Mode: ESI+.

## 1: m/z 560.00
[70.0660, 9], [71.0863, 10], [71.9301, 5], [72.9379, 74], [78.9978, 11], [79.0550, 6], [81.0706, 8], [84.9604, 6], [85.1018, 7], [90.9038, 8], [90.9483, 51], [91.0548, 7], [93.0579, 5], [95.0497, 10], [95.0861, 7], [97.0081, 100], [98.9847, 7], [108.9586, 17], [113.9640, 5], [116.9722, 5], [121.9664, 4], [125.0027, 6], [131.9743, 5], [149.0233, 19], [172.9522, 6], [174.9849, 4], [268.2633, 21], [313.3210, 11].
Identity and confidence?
Likely inorganic or metal-containing ion. A better scan would help confirm this. RT 1764 s.

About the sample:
Instrument: Q Exactive
Study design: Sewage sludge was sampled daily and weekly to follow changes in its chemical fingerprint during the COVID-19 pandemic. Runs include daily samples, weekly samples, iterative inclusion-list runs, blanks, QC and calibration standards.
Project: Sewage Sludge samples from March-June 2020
